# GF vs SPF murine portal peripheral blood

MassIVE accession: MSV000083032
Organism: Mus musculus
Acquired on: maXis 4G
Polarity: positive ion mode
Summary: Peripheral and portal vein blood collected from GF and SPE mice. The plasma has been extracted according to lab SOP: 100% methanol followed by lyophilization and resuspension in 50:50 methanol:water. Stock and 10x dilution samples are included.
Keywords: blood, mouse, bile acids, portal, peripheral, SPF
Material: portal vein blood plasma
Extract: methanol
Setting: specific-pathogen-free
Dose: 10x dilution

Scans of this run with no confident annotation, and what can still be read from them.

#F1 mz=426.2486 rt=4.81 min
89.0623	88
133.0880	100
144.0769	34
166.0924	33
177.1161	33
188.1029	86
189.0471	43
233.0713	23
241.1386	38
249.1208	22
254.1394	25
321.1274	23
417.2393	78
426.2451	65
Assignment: No confident formula. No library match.

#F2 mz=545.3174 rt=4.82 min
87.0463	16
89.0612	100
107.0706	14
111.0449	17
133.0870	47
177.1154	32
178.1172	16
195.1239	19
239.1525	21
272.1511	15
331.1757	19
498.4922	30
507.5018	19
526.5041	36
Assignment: Best ion formula, uncertain: C24H49O13+. A better scan would help confirm this.

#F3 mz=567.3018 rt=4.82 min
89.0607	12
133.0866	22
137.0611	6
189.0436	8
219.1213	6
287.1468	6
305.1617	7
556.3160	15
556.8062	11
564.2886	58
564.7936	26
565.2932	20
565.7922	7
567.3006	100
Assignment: Best ion formula, uncertain: C24H48NaO13+. Another ion of the same compound would help confirm this.

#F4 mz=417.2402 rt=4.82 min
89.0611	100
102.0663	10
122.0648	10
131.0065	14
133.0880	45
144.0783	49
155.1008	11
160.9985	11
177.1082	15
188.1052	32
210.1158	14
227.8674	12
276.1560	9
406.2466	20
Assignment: No confident formula. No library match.

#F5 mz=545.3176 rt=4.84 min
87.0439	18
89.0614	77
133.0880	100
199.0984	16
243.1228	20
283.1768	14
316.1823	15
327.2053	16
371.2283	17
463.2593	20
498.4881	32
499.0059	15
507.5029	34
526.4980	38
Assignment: Best ion formula, uncertain: C24H49O13+. A better scan would help confirm this. Some main peaks are unassigned, so the spectrum may be mixed.

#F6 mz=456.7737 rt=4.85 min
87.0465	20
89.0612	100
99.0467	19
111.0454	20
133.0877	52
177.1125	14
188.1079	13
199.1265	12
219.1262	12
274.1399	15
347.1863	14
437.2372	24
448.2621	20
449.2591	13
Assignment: No confident formula. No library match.

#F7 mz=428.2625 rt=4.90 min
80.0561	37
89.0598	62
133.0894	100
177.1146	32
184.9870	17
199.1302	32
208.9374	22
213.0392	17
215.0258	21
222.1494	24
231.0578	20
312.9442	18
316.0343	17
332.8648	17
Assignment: Best ion formula, uncertain: C22H38NO7+. This spectrum alone may not be enough to confirm it. Some main peaks are unassigned, so the spectrum may be mixed.

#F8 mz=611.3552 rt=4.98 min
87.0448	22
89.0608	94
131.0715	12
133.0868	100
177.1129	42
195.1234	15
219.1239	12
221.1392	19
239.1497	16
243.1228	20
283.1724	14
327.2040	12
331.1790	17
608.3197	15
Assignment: No confident formula. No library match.

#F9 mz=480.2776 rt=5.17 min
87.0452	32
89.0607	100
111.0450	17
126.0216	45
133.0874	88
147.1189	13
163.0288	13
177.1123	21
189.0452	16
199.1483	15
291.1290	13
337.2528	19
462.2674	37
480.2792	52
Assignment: Best ion formula, uncertain: C26H42NO5S+. Another ion of the same compound would help confirm this.
Peak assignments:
- 87.0452 C4H7O2+
- 111.0450 C6H7O2+
- 199.1483 C15H19+
- 291.1290 C13H23O5S+
- 337.2528 C24H33O+
- 462.2674 C26H40NO4S+
- 480.2792 precursor

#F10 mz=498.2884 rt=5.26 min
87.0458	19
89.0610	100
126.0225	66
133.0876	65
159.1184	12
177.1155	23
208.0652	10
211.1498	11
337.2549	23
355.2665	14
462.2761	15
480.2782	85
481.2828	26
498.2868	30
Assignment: The ion is C26H44NO6S+. Likely class: Steroids and steroid derivatives. A better scan would help confirm this.
Peak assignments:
- 126.0225 C2H8NO3S+
- 159.1184 C12H15+
- 177.1155 C11H15NO+•
- 208.0652 C7H14NO4S+
- 211.1498 C16H19+
- 337.2549 C24H33O+
- 355.2665 C24H35O2+
- 480.2782 C26H42NO5S+
- 498.2868 precursor

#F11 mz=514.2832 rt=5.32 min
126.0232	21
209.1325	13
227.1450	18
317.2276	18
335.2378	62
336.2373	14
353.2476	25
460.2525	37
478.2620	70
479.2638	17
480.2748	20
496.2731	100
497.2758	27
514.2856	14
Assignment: C26H44NO7S+; most likely C26H43NO7S as [M+H]+. No structure assigned. Likely class: Steroids and steroid derivatives.
Possible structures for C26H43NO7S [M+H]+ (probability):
- CC(CCC(=O)NCCS(=O)(=O)O)C1CCC2C3C(=O)C(O)C4CC(O)CCC4(C)C3CCC12C (in silico), p=0.11
- 7-oxo-taurodeoxycholate, CC(CCC(=O)NCCS(=O)(=O)O)C1CCC2C3C(=O)CC4CC(O)CCC4(C)C3CC(O)C12C, p=0.09
- not listed, p=0.80
Peak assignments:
- 126.0232 C2H8NO3S+
- 227.1450 C16H19O+
- 317.2276 C24H29+
- 335.2378 C24H31O+
- 336.2373 C20H34NOS+
- 353.2476 C24H33O2+
- 460.2525 C26H38NO4S+
- 496.2731 C26H42NO6S+
- 514.2856 precursor

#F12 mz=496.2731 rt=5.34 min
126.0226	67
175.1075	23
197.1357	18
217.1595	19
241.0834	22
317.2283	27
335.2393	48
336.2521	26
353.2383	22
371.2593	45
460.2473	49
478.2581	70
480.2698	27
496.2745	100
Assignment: Best ion formula, uncertain: C26H42NO6S+. Likely class: Steroids and steroid derivatives.
Possible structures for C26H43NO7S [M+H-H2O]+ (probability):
- 7-oxo-taurodeoxycholate, CC(CCC(=O)NCCS(=O)(=O)O)C1CCC2C3C(=O)CC4CC(O)CCC4(C)C3CC(O)C12C, p=0.15
- not listed, p=0.85
Peak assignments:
- 126.0226 C2H8NO3S+
- 217.1595 C15H21O+
- 317.2283 C24H29+
- 335.2393 C24H31O+
- 353.2383 C17H37O5S+
- 371.2593 C24H35O3+
- 496.2745 precursor

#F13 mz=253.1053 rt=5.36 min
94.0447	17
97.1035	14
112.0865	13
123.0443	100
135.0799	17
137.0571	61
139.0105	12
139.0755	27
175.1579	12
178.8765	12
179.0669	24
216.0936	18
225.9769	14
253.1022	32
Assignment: Mass differences fit C2H8NO4P to 112.0865. No confident formula. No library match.

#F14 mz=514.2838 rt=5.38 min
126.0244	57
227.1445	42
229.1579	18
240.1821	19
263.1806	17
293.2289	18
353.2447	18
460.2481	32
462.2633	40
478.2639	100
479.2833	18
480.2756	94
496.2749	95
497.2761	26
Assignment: The ion is C26H44NO7S+.

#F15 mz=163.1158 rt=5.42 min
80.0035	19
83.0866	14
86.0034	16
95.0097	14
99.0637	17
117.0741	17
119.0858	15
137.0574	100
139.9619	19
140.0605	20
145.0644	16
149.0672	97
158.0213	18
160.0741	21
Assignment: Mass differences fit C2H6O to 117.0741. No confident formula. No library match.
